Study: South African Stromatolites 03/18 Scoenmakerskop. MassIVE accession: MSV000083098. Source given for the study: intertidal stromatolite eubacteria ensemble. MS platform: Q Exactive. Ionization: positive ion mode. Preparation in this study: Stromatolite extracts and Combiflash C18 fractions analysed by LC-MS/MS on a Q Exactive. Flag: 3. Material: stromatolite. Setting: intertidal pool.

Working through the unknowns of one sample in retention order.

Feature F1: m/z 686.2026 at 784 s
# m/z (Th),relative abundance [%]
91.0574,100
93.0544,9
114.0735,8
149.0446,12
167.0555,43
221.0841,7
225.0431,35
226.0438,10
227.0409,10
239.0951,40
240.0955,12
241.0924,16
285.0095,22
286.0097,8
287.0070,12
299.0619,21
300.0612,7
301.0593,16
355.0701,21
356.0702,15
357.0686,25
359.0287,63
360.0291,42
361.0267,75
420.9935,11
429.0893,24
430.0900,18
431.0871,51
Fragments with one fitting formula: 93.0544 C3H9O3+. Formula: undetermined. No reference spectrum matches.

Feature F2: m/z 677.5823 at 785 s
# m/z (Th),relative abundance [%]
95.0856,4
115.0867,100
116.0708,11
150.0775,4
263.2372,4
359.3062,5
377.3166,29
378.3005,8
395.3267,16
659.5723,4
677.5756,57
Tentative formulas, best first: C41H77N2O5+ 0.57. Top candidate: [M+H]+ of C41H76N2O5. Under C41H77N2O5+: peaks explained: 659.5723 C41H75N2O4+, 395.3267 C23H43N2O3+, 378.3005 C23H40NO3+, 377.3166 C23H41N2O2+, 359.3062 C23H39N2O+, 263.2372 C18H31O+, 116.0708 C5H10NO2+, 115.0867 C5H11N2O+, 95.0856 C7H11+. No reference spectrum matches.

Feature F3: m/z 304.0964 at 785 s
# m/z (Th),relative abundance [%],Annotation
233.0836,5,C16H11NO+•
260.0710,2,C17H10NO2+ loss of C2H4O
261.0787,21,C17H11NO2+•
272.0709,3,C18H10NO2+ loss of CH4O
289.0735,11,C18H11NO3+•
304.0970,100,C19H14NO3+ (precursor)
Likely formula C19H13NO3 ([M+H]+, ion C19H14NO3+). Confidence 0.88.
Possible structures for C19H13NO3 [M+H]+ (probability): 8-(1H-indol-3-yl)-2-methoxynaphthalene-1,4-dione, COC1=CC(=O)c2cccc(-c3c[nH]c4ccccc34)c2C1=O 0.30; other 0.70

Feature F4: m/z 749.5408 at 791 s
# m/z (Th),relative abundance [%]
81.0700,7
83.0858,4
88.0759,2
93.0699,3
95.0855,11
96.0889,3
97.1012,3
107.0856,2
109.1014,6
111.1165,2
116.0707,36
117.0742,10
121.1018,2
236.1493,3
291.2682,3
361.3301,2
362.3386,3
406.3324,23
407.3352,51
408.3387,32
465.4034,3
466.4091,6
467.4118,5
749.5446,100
Fragments with one fitting formula: 116.0707 C5H10NO2+, 109.1014 C8H13+, 97.1012 C7H13+, 95.0855 C7H11+, 93.0699 C7H9+, 83.0858 C6H11+, 81.0700 C6H9+. Formula: undetermined. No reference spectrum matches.

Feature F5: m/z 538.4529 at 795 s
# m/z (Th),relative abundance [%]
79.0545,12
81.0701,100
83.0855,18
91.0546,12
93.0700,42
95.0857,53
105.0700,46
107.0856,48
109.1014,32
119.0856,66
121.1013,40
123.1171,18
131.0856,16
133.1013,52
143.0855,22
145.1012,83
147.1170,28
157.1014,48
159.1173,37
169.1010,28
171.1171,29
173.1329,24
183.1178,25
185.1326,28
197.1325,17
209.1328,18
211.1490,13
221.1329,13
Fragments with one fitting formula: 173.1329 C13H17+, 171.1171 C13H15+, 169.1010 C13H13+, 159.1173 C12H15+, 157.1014 C12H13+, 147.1170 C11H15+, 145.1012 C11H13+, 143.0855 C11H11+, 133.1013 C10H13+, 131.0856 C10H11+, 123.1171 C9H15+, 121.1013 C9H13+, 119.0856 C9H11+, 109.1014 C8H13+, 107.0856 C8H11+, 105.0700 C8H9+, 95.0857 C7H11+, 93.0700 C7H9+, 91.0546 C7H7+, 83.0855 C6H11+, 81.0701 C6H9+, 79.0545 C6H7+. Formula: undetermined. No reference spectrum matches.

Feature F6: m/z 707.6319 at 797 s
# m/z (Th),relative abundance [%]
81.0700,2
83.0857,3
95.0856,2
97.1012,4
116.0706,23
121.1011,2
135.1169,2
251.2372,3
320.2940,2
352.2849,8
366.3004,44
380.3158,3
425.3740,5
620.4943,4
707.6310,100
Fragments with one fitting formula: 121.1011 C9H13+, 116.0706 C5H10NO2+, 97.1012 C7H13+, 95.0856 C7H11+, 83.0857 C6H11+, 81.0700 C6H9+. Tentative formulas, best first: C43H83N2O5+ 0.30. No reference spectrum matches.

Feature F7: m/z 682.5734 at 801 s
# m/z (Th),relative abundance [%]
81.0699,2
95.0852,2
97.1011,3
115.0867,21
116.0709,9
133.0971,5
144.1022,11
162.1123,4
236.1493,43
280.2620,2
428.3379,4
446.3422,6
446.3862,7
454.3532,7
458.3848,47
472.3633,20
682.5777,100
Fragments with one fitting formula: 144.1022 C7H14NO2+, 133.0971 C5H13N2O2+, 116.0709 C5H10NO2+, 115.0867 C5H11N2O+, 97.1011 C7H13+. Tentative formulas, best first: C39H76N3O6+ 0.09. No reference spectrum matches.

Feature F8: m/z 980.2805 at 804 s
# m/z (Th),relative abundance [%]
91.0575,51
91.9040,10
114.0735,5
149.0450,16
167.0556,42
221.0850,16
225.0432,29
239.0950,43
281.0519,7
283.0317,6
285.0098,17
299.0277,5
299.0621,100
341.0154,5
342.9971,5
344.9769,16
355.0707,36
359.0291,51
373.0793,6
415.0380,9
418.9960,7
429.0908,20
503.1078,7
Reads as siloxane background ion. Confidence 0.95.

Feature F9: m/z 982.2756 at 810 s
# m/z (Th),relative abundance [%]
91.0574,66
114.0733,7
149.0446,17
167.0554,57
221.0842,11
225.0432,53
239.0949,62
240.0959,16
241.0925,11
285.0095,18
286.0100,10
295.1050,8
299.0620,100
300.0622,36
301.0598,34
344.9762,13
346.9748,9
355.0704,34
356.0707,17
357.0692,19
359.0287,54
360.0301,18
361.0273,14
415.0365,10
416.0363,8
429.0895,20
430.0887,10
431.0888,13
Reads as siloxane background ion. Confidence 0.95.

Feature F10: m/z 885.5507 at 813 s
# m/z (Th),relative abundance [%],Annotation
78.0077,2,
91.9028,3,
97.9455,2,
257.9283,2,
299.2619,2,C21H33N+•
454.2000,2,
459.2194,7,
461.2345,7,
500.0596,2,
505.2266,5,C31H29N4O3+
532.2494,6,C35H34NO4+
533.2534,22,C33H33N4O3+
547.2355,9,C33H31N4O4+
592.2678,9,C37H38NO6+
593.2750,11,C35H37N4O5+
594.4127,2,
607.2591,7,C35H35N4O6+
825.5352,20,C53H69N4O4+ loss of C2H4O2
885.5526,100,C55H73N4O6+ (precursor)
Ion formula probably C55H73N4O6+. Confidence 0.55.

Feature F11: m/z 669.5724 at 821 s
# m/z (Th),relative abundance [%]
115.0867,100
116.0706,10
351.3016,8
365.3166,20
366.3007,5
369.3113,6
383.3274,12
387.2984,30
Fragments with one fitting formula: 116.0706 C5H10NO2+, 115.0867 C5H11N2O+. Formula: undetermined. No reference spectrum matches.

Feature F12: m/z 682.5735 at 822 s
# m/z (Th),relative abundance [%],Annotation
115.0867,100,C5H11N2O+
116.0708,32,C5H10NO2+
127.0868,5,C6H11N2O+
133.0973,21,C5H13N2O2+
144.1022,5,C7H14NO2+
172.1083,12,C7H14N3O2+
236.1498,17,C10H22NO5+
280.2639,5,C18H34NO+
308.2589,4,C19H34NO2+
357.3122,6,C20H41N2O3+
440.3497,9,C24H46N3O4+
446.3945,4,C24H52N3O4+
454.3548,5,C26H48NO5+
458.3871,15,
472.3625,8,C26H50NO6+
682.5739,91,C39H76N3O6+ (precursor)
Likely formula C39H75N3O6 ([M+H]+, ion C39H76N3O6+). Class: Carboxylic acids and derivatives. Confidence 0.88.
Possible structures for C39H75N3O6 [M+H]+ (probability): CC(C)CCCCCCCCCCCC(=O)OC(CCCCCCCCCCCC(C)C)CC(=O)NCC(=O)NC(CCCN)C(=O)O (in silico) 0.21; other 0.79
